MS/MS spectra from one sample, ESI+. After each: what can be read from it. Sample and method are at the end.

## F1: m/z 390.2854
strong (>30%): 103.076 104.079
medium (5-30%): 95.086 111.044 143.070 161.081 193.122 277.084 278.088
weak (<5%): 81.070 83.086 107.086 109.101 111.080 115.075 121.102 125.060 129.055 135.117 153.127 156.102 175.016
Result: Ion formula probably C20H40NO6+. Confidence 0.52. It comes off at 10.5 min.
Peak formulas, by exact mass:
  81.070 = C6H9+
  95.086 = C7H11+
  103.076 = C5H11O2+
  109.101 = C8H13+
  111.044 = C6H7O2+
  111.080 = C7H11O+
  129.055 = C6H9O3+
  135.117 = C10H15+
  143.070 = C7H11O3+
  156.102 = C8H14NO2+
  161.081 = C7H13O4+
  193.122 = C12H17O2+

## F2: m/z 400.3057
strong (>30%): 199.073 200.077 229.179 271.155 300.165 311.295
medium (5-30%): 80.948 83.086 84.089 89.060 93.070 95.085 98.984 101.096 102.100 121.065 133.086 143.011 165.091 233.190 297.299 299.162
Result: C22H42NO5+; most likely C22H38O5 as [M+NH4]+. No structure assigned. Confidence 0.95. It comes off at 10.5 min.
Ranked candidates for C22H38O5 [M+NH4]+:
  Triton X-45(n=4), CC(C)(C)CC(C)(C)c1ccc(OCCOCCOCCOCCO)cc1, p=0.11
  none of these, p=0.89
Peak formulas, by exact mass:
  83.086 = C6H11+
  93.070 = C7H9+
  95.085 = C7H11+
  101.096 = C6H13O+
  121.065 = C8H9O+
  165.091 = C10H13O2+
  229.179 = C13H25O3+
  271.155 = C14H23O5+
  311.295 = C20H39O2+

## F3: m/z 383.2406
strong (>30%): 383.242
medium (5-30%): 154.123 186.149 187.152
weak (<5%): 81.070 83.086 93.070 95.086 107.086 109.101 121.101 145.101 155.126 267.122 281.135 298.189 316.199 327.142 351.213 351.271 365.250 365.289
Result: Ion formula C19H36NaO6+; adduct and structure open. This ion alone may not settle the call. It comes off at 10.6 min.

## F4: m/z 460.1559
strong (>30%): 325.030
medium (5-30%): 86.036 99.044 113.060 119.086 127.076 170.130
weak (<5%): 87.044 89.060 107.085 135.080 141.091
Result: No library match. Formula: undetermined. Fragments with one fitting formula: 127.076 C7H11O2+, 119.086 C9H11+, 113.060 C6H9O2+, 99.044 C5H7O2+. It comes off at 10.6 min.

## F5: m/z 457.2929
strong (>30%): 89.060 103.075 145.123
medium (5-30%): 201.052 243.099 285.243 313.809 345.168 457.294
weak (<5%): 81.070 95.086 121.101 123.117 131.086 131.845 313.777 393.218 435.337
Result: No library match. Candidate ion formulas, none certain: C21H46O8P+ (82% of fragment height); C26H42NaO5+ (82% of fragment height). Top candidate: [M+H]+ of C21H45O8P. If C21H46O8P+: peaks explained: 345.168 C13H30O8P+, 285.243 C17H33O3+, 243.099 C8H20O6P+, 201.052 C5H14O6P+, 145.123 C8H17O2+, 121.101 C9H13+, 103.075 C5H11O2+, 95.086 C7H11+, 89.060 C4H9O2+. It comes off at 10.6 min.

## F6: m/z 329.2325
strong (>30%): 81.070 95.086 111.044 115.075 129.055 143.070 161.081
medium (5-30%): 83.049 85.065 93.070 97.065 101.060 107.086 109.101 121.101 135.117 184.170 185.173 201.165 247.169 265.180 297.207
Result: C18H33O5+; most likely C18H32O5 as [M+H]+. No structure assigned. Confidence 0.85. It comes off at 10.6 min.
Peak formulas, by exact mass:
  81.070 = C6H9+
  83.049 = C5H7O+
  85.065 = C5H9O+
  93.070 = C7H9+
  95.086 = C7H11+
  97.065 = C6H9O+
  101.060 = C5H9O2+
  107.086 = C8H11+
  109.101 = C8H13+
  111.044 = C6H7O2+
  115.075 = C6H11O2+
  121.101 = C9H13+
  129.055 = C6H9O3+
  135.117 = C10H15+
  143.070 = C7H11O3+
  161.081 = C7H13O4+
  201.165 = C15H21+
  247.169 = C16H23O2+
  265.180 = C16H25O3+
  297.207 = C17H29O4+

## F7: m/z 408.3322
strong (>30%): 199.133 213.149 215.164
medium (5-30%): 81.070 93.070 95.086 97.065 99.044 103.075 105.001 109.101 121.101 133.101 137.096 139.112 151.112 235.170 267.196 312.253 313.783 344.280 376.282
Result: Ion formula probably C21H46NO6+. Confidence 0.56. It comes off at 10.5 min.
Peak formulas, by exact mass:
  81.070 = C6H9+
  93.070 = C7H9+
  95.086 = C7H11+
  97.065 = C6H9O+
  99.044 = C5H7O2+
  103.075 = C5H11O2+
  109.101 = C8H13+
  121.101 = C9H13+
  133.101 = C10H13+
  137.096 = C9H13O+
  139.112 = C9H15O+
  151.112 = C10H15O+
  199.133 = C11H19O3+
  213.149 = C12H21O3+
  215.164 = C12H23O3+
  312.253 = C18H34NO3+
  344.280 = C19H38NO4+

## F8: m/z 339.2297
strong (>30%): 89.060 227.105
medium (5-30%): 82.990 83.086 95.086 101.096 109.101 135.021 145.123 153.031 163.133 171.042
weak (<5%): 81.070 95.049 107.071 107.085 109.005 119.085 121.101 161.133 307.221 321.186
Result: Ion formula probably C16H36O5P+. Confidence 0.88. It comes off at 10.5 min.
Peak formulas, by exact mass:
  81.070 = C6H9+
  82.990 = H4O3P+
  83.086 = C6H11+
  89.060 = C4H9O2+
  95.049 = C6H7O+
  95.086 = C7H11+
  101.096 = C6H13O+
  107.085 = C8H11+
  109.101 = C8H13+
  119.085 = C9H11+
  121.101 = C9H13+
  135.021 = C4H8O3P+
  145.123 = C8H17O2+
  153.031 = C4H10O4P+
  171.042 = C4H12O5P+
  227.105 = C8H20O5P+

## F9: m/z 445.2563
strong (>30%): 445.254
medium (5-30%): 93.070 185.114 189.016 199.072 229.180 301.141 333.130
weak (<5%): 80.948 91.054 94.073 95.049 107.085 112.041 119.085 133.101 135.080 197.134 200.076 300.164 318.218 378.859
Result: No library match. Formula: undetermined. Fragments with one fitting formula: 135.080 C9H11O+, 119.085 C9H11+, 107.085 C8H11+, 95.049 C6H7O+, 93.070 C7H9+, 91.054 C7H7+. Often a marker: 91.054 (benzyl or tropylium); isomers are possible. It comes off at 10.5 min.

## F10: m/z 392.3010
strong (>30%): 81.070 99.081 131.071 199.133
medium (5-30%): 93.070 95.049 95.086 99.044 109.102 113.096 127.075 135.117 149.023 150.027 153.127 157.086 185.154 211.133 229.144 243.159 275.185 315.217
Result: C20H42NO6+; most likely C20H38O6 as [M+NH4]+. No structure assigned. A better scan would help confirm this. Confidence 0.82. It comes off at 10.5 min.
Peak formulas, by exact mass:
  81.070 = C6H9+
  93.070 = C7H9+
  95.049 = C6H7O+
  95.086 = C7H11+
  99.044 = C5H7O2+
  99.081 = C6H11O+
  109.102 = C8H13+
  113.096 = C7H13O+
  127.075 = C7H11O2+
  131.071 = C6H11O3+
  135.117 = C10H15+
  153.127 = C10H17O+
  157.086 = C8H13O3+
  185.154 = C11H21O2+
  199.133 = C11H19O3+
  211.133 = C12H19O3+
  275.185 = C14H27O5+
  315.217 = C17H31O5+

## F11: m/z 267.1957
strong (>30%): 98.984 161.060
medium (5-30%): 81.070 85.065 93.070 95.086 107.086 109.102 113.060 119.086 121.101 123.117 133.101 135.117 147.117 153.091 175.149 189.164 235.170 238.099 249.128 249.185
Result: Ion formula C16H27O3+; adduct and structure open. Much of the strong signal is not assigned to this ion. It comes off at 10.5 min.

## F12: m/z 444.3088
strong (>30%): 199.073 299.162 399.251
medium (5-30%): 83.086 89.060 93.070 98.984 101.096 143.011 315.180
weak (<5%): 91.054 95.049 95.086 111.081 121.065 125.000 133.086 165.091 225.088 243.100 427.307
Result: C20H47NO7P+; most likely C20H43O7P as [M+NH4]+. No structure assigned. Confidence 0.83. It comes off at 10.5 min.
Ranked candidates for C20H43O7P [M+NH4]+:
  CCCCCCOCCOP(=O)(OCCOCCCC)OCCOCCCC (in silico), p=0.10
  none of these, p=0.90
Peak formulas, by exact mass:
  83.086 = C6H11+
  89.060 = C4H9O2+
  93.070 = C7H9+
  98.984 = H4O4P+
  101.096 = C6H13O+
  121.065 = C8H9O+
  133.086 = C6H13O3+
  143.011 = C2H8O5P+
  199.073 = C6H16O5P+
  299.162 = C12H28O6P+
  399.251 = C18H40O7P+

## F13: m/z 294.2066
strong (>30%): 203.107 221.117
medium (5-30%): 80.948 81.070 85.101 87.044 89.060 90.977 95.086 115.112 121.101 151.097 153.091 154.094 161.097 165.055 171.138 173.154 175.112 184.890 259.206 277.216
Result: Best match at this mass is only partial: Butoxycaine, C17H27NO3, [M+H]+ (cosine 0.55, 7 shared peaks). Candidate ion formulas, none certain: C17H28NO3+ (65% of fragment height). Fragments with one fitting formula: 173.154 C10H21O2+, 171.138 C10H19O2+, 153.091 C9H13O2+, 121.101 C9H13+, 115.112 C7H15O+, 95.086 C7H11+, 89.060 C4H9O2+, 87.044 C4H7O2+, 85.101 C6H13+, 81.070 C6H9+. Often a marker: 89.060 (polyethylene glycol unit); isomers are possible. It comes off at 10.5 min.

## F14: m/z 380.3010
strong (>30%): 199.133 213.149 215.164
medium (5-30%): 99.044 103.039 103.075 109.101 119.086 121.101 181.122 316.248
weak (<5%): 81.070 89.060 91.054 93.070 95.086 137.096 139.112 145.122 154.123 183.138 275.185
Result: C19H42NO6+; most likely C19H38O6 as [M+NH4]+. No structure assigned. Much of the strong signal is not assigned to this ion. It comes off at 10.5 min.

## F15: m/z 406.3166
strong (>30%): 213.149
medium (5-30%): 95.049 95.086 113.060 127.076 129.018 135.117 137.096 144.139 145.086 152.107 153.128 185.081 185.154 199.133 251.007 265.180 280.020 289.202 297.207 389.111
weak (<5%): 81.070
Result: Ion formula probably C21H44NO6+. Confidence 0.56. It comes off at 10.6 min.
Peak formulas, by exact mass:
  81.070 = C6H9+
  95.049 = C6H7O+
  95.086 = C7H11+
  113.060 = C6H9O2+
  127.076 = C7H11O2+
  129.018 = C5H5O4+
  135.117 = C10H15+
  137.096 = C9H13O+
  145.086 = C7H13O3+
  152.107 = C9H14NO+
  153.128 = C10H17O+
  185.081 = C9H13O4+
  185.154 = C11H21O2+
  199.133 = C11H19O3+
  213.149 = C12H21O3+
  289.202 = C15H29O5+

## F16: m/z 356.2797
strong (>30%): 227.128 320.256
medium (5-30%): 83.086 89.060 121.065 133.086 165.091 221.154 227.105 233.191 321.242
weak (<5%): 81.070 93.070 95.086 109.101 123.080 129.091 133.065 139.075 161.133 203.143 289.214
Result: Ion formula C20H38NO4+; adduct and structure open. A better scan would help confirm this. It comes off at 10.5 min.

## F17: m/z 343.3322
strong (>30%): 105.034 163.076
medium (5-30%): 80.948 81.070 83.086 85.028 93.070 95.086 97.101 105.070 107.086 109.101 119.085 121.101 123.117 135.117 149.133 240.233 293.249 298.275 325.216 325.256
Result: Ion formula probably C20H43N2O2+. This spectrum alone may not be enough to confirm it. It comes off at 10.6 min.

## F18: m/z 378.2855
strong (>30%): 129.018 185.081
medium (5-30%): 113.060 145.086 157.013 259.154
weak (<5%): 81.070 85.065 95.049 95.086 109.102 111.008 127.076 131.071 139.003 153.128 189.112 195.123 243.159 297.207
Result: C19H40NO6+; most likely C19H36O6 as [M+NH4]+. No structure assigned. Confidence 0.75. It comes off at 10.6 min.
Peak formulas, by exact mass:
  81.070 = C6H9+
  111.008 = C5H3O3+
  113.060 = C6H9O2+
  129.018 = C5H5O4+
  131.071 = C6H11O3+
  145.086 = C7H13O3+
  185.081 = C9H13O4+
  297.207 = C17H29O4+

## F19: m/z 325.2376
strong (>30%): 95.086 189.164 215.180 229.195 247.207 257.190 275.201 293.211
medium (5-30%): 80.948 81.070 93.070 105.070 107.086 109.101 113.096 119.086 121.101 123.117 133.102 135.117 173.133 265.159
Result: C19H33O4+; most likely C19H32O4 as [M+H]+. No structure assigned. Confidence 0.86. It comes off at 10.6 min.
Peak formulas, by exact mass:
  81.070 = C6H9+
  93.070 = C7H9+
  95.086 = C7H11+
  105.070 = C8H9+
  107.086 = C8H11+
  109.101 = C8H13+
  113.096 = C7H13O+
  119.086 = C9H11+
  121.101 = C9H13+
  123.117 = C9H15+
  133.102 = C10H13+
  135.117 = C10H15+
  173.133 = C13H17+
  189.164 = C14H21+
  215.180 = C16H23+
  229.195 = C17H25+
  247.207 = C17H27O+
  257.190 = C18H25O+
  275.201 = C18H27O2+
  293.211 = C18H29O3+

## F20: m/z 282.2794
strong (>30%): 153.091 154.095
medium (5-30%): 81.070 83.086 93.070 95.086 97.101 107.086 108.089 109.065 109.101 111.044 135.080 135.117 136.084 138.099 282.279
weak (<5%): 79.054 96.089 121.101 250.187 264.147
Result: Ion formula C18H36NO+; adduct and structure open. A better scan would help confirm this. Much of the strong signal is not assigned to this ion. It comes off at 10.5 min.

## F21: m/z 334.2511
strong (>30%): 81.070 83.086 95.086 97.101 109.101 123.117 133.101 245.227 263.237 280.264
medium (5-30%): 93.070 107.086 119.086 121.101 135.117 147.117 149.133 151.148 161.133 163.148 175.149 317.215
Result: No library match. Formula: undetermined. Fragments with one fitting formula: 163.148 C12H19+, 161.133 C12H17+, 151.148 C11H19+, 149.133 C11H17+, 147.117 C11H15+, 135.117 C10H15+, 133.101 C10H13+, 123.117 C9H15+, 121.101 C9H13+, 119.086 C9H11+, 109.101 C8H13+, 107.086 C8H11+, 97.101 C7H13+, 95.086 C7H11+, 93.070 C7H9+, 83.086 C6H11+, 81.070 C6H9+. It comes off at 10.5 min.

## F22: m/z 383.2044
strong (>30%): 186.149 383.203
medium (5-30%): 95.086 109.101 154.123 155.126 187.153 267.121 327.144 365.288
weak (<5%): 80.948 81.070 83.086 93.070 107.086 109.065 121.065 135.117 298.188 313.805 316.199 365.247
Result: Ion formula C18H32NaO7+; adduct and structure open. This ion alone may not settle the call. It comes off at 10.6 min.

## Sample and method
Source given for the study: environmental samples
MS platform: Q Exactive
Material: reef water dissolved organic matter
Setting: coral reef
Study: Moorea2021 Diel PearlJam Recharge
